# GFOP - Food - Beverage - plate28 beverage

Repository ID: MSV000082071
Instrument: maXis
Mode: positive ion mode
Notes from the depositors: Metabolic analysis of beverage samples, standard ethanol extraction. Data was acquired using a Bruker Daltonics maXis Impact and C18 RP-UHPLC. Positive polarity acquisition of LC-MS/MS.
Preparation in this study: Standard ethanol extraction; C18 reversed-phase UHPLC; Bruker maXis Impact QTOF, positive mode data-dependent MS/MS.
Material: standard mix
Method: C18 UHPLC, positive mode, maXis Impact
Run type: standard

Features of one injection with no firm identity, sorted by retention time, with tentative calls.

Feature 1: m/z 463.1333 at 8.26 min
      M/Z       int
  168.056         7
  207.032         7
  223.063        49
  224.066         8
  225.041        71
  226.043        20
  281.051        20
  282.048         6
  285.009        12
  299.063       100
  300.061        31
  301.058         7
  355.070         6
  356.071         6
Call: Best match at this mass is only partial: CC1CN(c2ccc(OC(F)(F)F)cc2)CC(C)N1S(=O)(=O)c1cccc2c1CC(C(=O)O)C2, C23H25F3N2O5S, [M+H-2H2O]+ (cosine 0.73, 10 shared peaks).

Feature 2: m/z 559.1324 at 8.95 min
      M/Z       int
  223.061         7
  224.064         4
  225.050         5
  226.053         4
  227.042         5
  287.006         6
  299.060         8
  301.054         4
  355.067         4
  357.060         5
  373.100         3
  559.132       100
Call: Likely siloxane background ion. A better scan would help confirm this.

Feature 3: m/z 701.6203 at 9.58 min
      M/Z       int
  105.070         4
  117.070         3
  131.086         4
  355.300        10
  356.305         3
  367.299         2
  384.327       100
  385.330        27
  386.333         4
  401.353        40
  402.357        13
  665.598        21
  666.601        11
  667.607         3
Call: Best ion formula, uncertain: C44H81N2O4+. Likely class: Fatty Acyls.
Peaks:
  131.086: C10H11+
  355.300: C25H39O+
  384.327: C26H42NO+
  401.353: C26H45N2O+
  665.598: C44H77N2O2+ (2 H2O lost)
  666.601: C44H78N2O2+•
Candidates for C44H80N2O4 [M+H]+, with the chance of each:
  CCCCCCC(O)CCCCCCCCCCC(=O)NCc1cccc(CNC(=O)CCCCCCCCCCC(O)CCCCCC)c1: 0.28
  CCCCCCC(O)CCCCCCCCCCC(=O)NCc1ccc(CNC(=O)CCCCCCCCCCC(O)CCCCCC)cc1: 0.17
  CCCCCCCC(O)CCCCCCCCCC(=O)NCc1cccc(CNC(=O)CCCCCCCCCC(O)CCCCCCC)c1: 0.03
  not listed: 0.52
